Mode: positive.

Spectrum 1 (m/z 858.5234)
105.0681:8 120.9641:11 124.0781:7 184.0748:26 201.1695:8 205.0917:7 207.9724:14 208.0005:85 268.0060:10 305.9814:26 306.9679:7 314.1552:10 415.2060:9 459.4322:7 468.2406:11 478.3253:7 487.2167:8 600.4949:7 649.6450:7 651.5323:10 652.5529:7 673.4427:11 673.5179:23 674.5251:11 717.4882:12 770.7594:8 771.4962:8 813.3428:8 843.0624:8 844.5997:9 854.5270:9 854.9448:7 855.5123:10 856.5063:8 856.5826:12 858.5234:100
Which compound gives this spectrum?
Tentative composition C46H78NNaO10P+. A better scan would help confirm this. Observed at 9.7 min.

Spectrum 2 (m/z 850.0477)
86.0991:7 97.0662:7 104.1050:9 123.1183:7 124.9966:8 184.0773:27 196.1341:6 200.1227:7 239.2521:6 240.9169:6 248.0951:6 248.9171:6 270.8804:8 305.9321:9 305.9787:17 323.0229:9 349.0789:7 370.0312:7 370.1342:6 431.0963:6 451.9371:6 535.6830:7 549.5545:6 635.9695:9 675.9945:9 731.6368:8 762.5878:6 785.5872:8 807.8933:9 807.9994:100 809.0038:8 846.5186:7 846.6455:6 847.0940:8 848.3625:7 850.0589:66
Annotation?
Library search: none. Formula: undetermined. Precursor loses C3H6 to 807.9994. Low-mass fragments fit 123.1183 C9H15+, 97.0662 C6H9O+. Observed at 9.8 min.

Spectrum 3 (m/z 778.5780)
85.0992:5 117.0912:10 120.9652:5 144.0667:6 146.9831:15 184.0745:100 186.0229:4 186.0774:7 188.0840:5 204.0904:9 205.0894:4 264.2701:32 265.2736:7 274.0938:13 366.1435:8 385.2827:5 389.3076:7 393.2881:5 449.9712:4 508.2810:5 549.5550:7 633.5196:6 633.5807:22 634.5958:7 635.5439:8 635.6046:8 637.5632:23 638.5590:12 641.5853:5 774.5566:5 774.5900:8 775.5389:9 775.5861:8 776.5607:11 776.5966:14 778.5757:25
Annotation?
Tentative composition C45H81NO7P+. Observed at 9.8 min.
Peaks:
  117.0912 C6H13O2+
  144.0667 C6H10NO3+
  184.0745 C5H15NO4P+
  264.2701 C18H34N+
  389.3076 C25H41O3+
  508.2810 C27H43NO6P+
  634.5958 C44H76NO+ (CH5O6P lost)
  778.5757 C45H81NO7P+ precursor

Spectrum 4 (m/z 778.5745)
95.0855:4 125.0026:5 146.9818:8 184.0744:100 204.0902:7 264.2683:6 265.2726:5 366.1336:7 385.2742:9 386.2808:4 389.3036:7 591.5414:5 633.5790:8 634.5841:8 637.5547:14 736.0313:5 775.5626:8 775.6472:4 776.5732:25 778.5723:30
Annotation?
Tentative composition C45H81NO7P+. Class: Glycerophospholipids. Observed at 9.7 min.
Peaks:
  95.0855 C7H11+
  184.0744 C5H15NO4P+
  264.2683 C18H34N+
  386.2808 C21H41NO3P+
  778.5723 C45H81NO7P+ precursor

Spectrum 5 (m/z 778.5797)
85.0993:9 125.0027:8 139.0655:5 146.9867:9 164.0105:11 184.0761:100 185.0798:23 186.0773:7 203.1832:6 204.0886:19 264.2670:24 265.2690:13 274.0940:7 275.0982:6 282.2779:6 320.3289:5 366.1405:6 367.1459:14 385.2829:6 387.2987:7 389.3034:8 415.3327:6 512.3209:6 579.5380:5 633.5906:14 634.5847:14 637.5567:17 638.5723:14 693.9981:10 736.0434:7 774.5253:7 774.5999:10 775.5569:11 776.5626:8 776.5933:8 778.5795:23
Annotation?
Tentative composition C45H81NO7P+. Class: Glycerophospholipids. A better scan would help confirm this. Observed at 9.8 min.
Peaks:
  164.0105 C4H7NO4P+
  184.0761 C12H10NO+
  186.0773 C8H12NO4+
  367.1459 C22H24O3P+
  415.3327 C24H48O3P+
  579.5380 C37H71O4+ (C8H10NO3P lost)
  633.5906 C44H75NO+•
  778.5795 C45H81NO7P+ precursor

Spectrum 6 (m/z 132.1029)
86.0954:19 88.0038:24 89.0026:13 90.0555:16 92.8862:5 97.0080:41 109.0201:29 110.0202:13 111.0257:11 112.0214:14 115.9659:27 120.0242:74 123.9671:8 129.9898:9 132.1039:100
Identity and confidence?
Tentative composition C6H14NO2+. A better scan would help confirm this. Some main peaks are unassigned, so the spectrum may be mixed. Observed at 9.7 min.

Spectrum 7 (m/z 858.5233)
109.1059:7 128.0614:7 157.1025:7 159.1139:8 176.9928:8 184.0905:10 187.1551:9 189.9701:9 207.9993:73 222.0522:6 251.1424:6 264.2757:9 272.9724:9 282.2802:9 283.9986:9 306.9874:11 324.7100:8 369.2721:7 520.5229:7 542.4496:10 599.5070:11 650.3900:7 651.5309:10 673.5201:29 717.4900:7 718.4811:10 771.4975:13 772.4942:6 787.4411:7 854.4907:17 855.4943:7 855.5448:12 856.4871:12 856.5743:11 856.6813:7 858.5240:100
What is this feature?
A weak lead: PS 40:6, C46H78NO10P, [M+Na]+. A better scan would help confirm this. Observed at 9.7 min.
Peaks:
  157.1025 C12H13+
  176.9928 C3H7NaO5P+
  207.9993 C3H8NNaO6P+
  282.2802 C18H36NO+
  858.5240 C46H78NNaO10P+ precursor

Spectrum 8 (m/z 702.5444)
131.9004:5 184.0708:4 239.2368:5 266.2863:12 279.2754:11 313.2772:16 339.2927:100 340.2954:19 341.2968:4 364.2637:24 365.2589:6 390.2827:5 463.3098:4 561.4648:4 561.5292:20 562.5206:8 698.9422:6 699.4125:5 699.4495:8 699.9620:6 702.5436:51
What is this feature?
Likely formula C39H76NO7P ([M+H]+, ion C39H77NO7P+). Class: Glycerophospholipids. Observed at 9.8 min.
Peaks:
  239.2368 C16H31O+
  266.2863 C18H36N+
  339.2927 C21H39O3+
  561.4648 C32H66O5P+ (C7H11NO2 lost)
  561.5292 C37H69O3+ (C2H8NO4P lost)
  562.5206 C36H68NO3+ (C3H9O4P lost)
  702.5436 C39H77NO7P+ precursor

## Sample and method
Source: Mus musculus
Acquired on: maXis
Preparation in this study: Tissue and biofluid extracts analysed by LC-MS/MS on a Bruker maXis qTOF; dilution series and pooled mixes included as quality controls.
Material: brain
Treatment: poly I:C, no Streptococcus
Title: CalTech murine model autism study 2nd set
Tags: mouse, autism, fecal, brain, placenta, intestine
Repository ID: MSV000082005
